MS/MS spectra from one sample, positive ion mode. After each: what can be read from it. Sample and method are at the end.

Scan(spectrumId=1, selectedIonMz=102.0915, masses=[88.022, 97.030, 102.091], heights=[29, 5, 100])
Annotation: Best ion formula, uncertain: C5H12NO+. This scan alone may not settle the call. It comes off at 44 s.

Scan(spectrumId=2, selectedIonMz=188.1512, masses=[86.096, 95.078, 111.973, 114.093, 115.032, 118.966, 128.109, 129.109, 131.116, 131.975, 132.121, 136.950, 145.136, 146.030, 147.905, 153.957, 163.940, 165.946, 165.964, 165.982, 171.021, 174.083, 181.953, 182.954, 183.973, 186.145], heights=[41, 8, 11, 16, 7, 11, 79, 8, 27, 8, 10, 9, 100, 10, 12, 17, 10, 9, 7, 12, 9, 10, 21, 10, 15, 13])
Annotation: No annotation. It comes off at 45 s.

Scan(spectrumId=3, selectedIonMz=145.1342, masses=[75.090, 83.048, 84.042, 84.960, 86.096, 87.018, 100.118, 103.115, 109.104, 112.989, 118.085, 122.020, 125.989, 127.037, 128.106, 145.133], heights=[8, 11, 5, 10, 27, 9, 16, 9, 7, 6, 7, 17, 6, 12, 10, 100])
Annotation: Best ion formula, uncertain: C7H17N2O+. It comes off at 47 s.

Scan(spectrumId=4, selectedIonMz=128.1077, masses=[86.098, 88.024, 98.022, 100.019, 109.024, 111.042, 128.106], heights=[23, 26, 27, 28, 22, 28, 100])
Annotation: Best ion formula, uncertain: C7H14NO+. It comes off at 48 s.

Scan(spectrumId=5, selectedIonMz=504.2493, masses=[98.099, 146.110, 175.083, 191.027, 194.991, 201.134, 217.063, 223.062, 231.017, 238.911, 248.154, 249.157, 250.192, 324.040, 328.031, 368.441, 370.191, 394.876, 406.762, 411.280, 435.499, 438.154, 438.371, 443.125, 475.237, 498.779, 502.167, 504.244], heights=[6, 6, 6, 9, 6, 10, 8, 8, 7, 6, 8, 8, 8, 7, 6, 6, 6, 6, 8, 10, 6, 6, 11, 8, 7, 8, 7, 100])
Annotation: Best ion formula, uncertain: C27H35N3NaO5+. Another ion of the same compound would help confirm this. It comes off at 191 s.

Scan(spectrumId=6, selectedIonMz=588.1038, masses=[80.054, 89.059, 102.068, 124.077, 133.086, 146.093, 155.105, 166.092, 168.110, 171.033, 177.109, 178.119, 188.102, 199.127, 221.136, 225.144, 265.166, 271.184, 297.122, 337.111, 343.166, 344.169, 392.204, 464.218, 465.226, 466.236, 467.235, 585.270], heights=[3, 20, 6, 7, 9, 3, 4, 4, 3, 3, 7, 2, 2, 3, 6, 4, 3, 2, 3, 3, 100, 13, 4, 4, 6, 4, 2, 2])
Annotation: Fragments with one fitting formula: 89.059 C4H9O2+. Possible markers: 89.059 (polyethylene glycol unit). Formula candidates: C27H21F3N3O7S+ 0.27. It comes off at 242 s.

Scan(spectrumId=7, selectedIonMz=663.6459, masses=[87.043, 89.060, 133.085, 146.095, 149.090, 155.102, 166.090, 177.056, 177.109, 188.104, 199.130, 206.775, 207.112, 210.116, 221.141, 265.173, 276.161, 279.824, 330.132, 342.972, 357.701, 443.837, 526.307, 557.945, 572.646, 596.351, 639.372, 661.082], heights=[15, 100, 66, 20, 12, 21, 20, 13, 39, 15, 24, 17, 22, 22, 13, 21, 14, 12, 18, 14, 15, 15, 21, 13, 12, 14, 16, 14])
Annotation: Fragments with one fitting formula: 89.060 C4H9O2+, 87.043 C4H7O2+. Possible markers: 89.060 (polyethylene glycol unit). It comes off at 246 s.

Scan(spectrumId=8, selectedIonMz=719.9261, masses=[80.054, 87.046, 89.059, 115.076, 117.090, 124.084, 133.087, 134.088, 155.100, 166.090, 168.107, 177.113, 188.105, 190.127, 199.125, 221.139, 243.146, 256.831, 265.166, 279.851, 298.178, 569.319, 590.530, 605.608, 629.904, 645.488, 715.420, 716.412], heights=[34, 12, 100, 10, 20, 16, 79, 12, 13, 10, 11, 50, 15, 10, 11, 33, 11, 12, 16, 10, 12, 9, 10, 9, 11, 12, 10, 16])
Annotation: Fragments with one fitting formula: 115.076 C6H11O2+, 89.059 C4H9O2+. Possible markers: 89.059 (polyethylene glycol unit). It comes off at 250 s.

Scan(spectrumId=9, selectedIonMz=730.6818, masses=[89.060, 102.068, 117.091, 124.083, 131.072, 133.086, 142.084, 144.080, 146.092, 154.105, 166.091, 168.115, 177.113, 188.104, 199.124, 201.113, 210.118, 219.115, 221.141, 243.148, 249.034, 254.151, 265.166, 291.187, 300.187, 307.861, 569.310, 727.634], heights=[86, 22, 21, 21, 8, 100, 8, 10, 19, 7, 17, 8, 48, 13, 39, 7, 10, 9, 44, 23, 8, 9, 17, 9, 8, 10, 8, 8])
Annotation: Fragments with one fitting formula: 89.060 C4H9O2+. Possible markers: 89.060 (polyethylene glycol unit). It comes off at 250 s.

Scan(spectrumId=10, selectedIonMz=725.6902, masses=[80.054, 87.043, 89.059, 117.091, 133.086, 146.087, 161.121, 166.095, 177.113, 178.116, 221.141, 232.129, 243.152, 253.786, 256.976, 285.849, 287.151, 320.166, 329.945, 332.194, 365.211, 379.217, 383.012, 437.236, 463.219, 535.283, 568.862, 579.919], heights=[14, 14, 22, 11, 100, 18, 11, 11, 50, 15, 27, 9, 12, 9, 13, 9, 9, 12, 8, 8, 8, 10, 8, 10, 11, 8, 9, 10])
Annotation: Fragments with one fitting formula: 89.059 C4H9O2+, 87.043 C4H7O2+. Possible markers: 89.059 (polyethylene glycol unit). It comes off at 251 s.

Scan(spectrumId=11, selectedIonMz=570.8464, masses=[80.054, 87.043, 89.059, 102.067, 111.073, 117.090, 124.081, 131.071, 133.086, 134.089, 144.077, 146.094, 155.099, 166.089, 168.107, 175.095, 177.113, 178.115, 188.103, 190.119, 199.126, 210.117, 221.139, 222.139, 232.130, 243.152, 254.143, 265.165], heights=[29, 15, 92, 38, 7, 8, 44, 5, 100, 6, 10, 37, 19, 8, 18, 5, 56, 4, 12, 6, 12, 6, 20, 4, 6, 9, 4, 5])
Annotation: Fragments with one fitting formula: 89.059 C4H9O2+, 87.043 C4H7O2+. Possible markers: 89.059 (polyethylene glycol unit). It comes off at 257 s.

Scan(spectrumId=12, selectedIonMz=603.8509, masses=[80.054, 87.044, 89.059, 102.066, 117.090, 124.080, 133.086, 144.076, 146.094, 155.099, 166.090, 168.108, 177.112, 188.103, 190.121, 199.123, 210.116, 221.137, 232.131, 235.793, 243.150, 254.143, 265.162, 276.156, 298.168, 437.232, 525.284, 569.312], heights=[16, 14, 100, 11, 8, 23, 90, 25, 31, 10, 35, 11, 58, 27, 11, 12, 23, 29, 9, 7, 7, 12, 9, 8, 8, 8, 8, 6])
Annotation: Fragments with one fitting formula: 89.059 C4H9O2+, 87.044 C4H7O2+. Possible markers: 89.059 (polyethylene glycol unit). It comes off at 258 s.

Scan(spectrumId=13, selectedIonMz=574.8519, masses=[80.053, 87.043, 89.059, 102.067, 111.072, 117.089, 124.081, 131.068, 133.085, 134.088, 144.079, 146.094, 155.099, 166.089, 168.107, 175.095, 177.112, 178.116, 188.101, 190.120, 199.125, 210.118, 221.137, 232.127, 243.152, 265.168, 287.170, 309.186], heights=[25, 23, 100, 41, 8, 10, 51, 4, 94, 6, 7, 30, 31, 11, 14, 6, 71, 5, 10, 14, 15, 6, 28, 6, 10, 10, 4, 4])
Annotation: Fragments with one fitting formula: 89.059 C4H9O2+, 87.043 C4H7O2+. Possible markers: 89.059 (polyethylene glycol unit). It comes off at 258 s.

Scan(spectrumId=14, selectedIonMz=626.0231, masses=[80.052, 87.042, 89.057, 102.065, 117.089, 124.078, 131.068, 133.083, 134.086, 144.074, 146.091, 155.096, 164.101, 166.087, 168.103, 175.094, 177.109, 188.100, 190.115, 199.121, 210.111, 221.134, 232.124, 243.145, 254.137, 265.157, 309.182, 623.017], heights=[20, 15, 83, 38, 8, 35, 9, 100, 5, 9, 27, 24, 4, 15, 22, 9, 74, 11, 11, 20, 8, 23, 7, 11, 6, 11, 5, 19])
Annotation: Fragments with one fitting formula: 168.103 C9H14NO2+, 102.065 C3H8N3O+. It comes off at 260 s.

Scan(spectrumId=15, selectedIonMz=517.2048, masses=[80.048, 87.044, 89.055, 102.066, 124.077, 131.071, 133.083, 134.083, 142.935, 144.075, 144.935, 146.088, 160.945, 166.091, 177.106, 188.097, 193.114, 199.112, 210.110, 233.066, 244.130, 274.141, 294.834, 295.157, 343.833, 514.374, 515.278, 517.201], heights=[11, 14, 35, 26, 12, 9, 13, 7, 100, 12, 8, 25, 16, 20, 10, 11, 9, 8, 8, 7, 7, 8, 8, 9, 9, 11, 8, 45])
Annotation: Fragments with one fitting formula: 102.066 C3H8N3O+, 87.044 C4H7O2+. It comes off at 262 s.

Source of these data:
Organism or sample type: Homo sapiens
MS platform: impact
Time: day 6
Extract: ethanol-water (9:1)
Clinical group: healthy
Material: feces
Method: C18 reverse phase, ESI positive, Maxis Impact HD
Data set: Malawi Legume Study
